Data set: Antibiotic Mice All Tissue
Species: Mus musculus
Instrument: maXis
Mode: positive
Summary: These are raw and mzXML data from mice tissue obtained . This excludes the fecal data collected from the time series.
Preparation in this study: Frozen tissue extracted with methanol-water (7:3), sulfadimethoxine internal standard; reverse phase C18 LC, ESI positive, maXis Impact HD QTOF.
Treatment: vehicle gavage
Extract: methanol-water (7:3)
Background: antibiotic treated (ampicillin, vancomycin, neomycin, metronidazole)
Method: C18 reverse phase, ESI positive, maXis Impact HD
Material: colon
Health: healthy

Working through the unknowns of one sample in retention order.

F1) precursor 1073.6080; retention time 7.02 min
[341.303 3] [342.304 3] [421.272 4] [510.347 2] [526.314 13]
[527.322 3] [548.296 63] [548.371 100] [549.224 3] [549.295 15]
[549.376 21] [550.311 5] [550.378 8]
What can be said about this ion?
Ion formula probably C48H96N2NaO18P2+. A better scan would help confirm this. Much of the strong signal is not assigned to this ion.

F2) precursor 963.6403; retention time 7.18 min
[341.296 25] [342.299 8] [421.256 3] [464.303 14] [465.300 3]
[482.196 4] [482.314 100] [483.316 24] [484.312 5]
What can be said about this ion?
Composition C46H97N2O14P2+; not identified further. A better scan would help confirm this. Estimated probability 0.93.

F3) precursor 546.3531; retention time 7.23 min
[86.098 25] [87.045 6] [94.077 7] [98.989 7] [104.106 9] [C5H14NO+]
[146.983 100] [C4H4O4P+] [183.859 7] [184.072 66] [185.074 8] [195.166 5]
[341.311 79] [342.296 10] [342.329 9] [343.302 8] [472.325 6]
[486.278 5] [487.291 19]
Annotation?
Ion C26H54NNaO7P+, likely [M+Na]+ of C26H54NO7P; structure open. A better scan would help confirm this. Estimated probability 0.92.

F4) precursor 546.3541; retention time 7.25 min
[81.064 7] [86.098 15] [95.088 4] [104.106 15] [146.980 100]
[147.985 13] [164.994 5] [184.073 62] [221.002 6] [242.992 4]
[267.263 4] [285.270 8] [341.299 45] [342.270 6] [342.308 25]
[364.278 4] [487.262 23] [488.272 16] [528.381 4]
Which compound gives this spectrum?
Probably LPC 18:0, C26H54NO7P, as [M+Na]+.

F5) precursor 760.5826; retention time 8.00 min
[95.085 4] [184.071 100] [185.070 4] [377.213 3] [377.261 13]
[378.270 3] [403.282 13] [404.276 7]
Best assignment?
Composition C42H83NO8P+; not identified further.

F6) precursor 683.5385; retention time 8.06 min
[184.071 3] [215.095 4] [233.174 3] [302.286 3] [351.206 6]
[351.238 11] [C17H35O7+] [351.303 3] [353.263 100] [C19H38NaO4+] [354.131 3] [354.258 16]
[354.289 13] [355.292 6] [404.277 3] [681.580 3]
Which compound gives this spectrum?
Ion formula probably C38H76NaO8+. A better scan would help confirm this. Estimated probability 0.85.

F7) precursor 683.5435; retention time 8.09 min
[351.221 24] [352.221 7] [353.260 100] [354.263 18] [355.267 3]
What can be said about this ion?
Ion formula probably C38H76NaO8+. A better scan would help confirm this. Much of the strong signal is not assigned to this ion.

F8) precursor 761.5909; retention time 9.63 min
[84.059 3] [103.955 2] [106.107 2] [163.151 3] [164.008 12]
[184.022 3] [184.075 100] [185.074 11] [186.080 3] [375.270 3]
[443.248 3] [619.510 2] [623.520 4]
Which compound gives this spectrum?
Tentatively the lipid PC 34:1 (C42H82NO8P, [M+H]+). What was isolated is the M+1 isotope of that ion. Estimated probability 0.54.

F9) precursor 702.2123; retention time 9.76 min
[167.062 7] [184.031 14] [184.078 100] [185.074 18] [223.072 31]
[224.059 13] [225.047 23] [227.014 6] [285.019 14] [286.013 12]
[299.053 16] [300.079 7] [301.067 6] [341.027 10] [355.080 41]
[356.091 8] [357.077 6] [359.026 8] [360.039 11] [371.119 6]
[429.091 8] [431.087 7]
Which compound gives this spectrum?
Reads as siloxane background ion. A better scan would help confirm this. Estimated probability 0.93.

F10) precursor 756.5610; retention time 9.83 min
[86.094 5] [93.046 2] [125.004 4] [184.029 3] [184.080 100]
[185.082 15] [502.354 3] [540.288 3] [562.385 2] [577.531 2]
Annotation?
Ion formula probably C41H79N3O7P+. A better scan would help confirm this.

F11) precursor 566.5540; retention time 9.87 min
[82.063 3] [114.976 3] [135.118 3] [252.267 12] [C17H34N+] [253.235 3]
[253.273 3] [260.152 3] [264.268 100] [C18H34N+] [265.268 13] [266.277 4]
[281.291 6] [282.224 3] [282.277 45] [C18H36NO+] [283.279 14] [284.297 3]
[299.304 9] [300.308 3] [309.311 4] [310.311 45] [C20H40NO+] [311.317 14]
[312.326 6] [C20H42NO+] [327.333 6]
Which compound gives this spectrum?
Ion C36H72NO3+, likely [M+H]+ of C36H71NO3; structure open. A better scan would help confirm this. Estimated probability 0.74.

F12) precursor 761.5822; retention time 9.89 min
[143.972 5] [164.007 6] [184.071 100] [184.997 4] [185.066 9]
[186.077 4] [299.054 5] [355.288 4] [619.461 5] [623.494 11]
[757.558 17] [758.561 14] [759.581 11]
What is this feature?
Ion formula probably C41H82N2O8P+. A better scan would help confirm this.

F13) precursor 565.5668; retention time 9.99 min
[91.052 4] [252.208 3] [252.275 18] [264.268 100] [C18H34N+] [265.276 21]
[281.279 8] [281.304 10] [282.188 3] [282.281 95] [C18H36NO+] [283.287 27]
[284.252 5] [284.291 6] [299.305 12] [C18H39N2O+] [300.314 6] [309.296 6]
[309.327 14] [C20H41N2+] [310.251 4] [310.315 58] [311.314 9] [312.323 4]
[327.340 9] [339.136 4]
What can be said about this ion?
Tentatively N-[2-(hexadecanoylamino)ethyl]octadecanamide, CCCCCCCCCCCCCCCCCC(=O)NCCNC(=O)CCCCCCCCCCCCCCC or a related isomer (C36H72N2O2, [M+H]+). A better scan would help confirm this. Estimated probability 0.60.
Possible structures for C36H72N2O2 [M+H]+ (probability): N-[2-(hexadecanoylamino)ethyl]octadecanamide, CCCCCCCCCCCCCCCCCC(=O)NCCNC(=O)CCCCCCCCCCCCCCC (0.60) | not listed (0.40)

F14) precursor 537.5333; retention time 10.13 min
[225.042 6] [252.270 8] [C17H34N+] [256.274 5] [264.267 21] [C18H34N+] [281.288 20]
[282.278 100] [C18H36NO+] [283.281 22] [299.280 6] [299.316 10] [300.295 8]
Best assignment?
Ion formula probably C34H69N2O2+. Estimated probability 0.63.
Possible structures for C34H68N2O2 [M+H]+ (probability): N-[2-(hexadecanoylamino)ethyl]hexadecanamide, CCCCCCCCCCCCCCCC(=O)NCCNC(=O)CCCCCCCCCCCCCCC (0.33) | N-(2-aminoethyl)-N-hexadecanoylhexadecanamide, CCCCCCCCCCCCCCCC(=O)N(CCN)C(=O)CCCCCCCCCCCCCCC (0.04) | not listed (0.63)

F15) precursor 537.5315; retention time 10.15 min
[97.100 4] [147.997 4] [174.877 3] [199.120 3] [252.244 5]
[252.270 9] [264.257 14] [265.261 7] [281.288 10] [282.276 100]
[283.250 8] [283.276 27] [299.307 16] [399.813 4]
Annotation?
Ion formula probably C34H69N2O2+. A better scan would help confirm this. Much of the strong signal is not assigned to this ion.

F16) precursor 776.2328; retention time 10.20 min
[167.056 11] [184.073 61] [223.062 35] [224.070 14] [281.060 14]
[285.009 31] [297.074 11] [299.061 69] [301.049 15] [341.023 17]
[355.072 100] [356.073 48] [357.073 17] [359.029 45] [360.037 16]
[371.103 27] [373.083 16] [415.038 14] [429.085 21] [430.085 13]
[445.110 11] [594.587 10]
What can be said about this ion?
Reads as siloxane background ion. Estimated probability 0.95.

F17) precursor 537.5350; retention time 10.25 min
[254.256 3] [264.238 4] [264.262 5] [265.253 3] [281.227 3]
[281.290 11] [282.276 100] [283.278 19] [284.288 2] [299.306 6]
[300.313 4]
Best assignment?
Ion formula probably C34H69N2O2+. A better scan would help confirm this. Much of the strong signal is not assigned to this ion.

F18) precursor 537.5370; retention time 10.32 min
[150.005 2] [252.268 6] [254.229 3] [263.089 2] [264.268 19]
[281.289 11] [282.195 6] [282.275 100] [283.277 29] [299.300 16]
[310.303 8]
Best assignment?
Composition C34H69N2O2+; not identified further. A better scan would help confirm this. Much of the strong signal is not assigned to this ion.
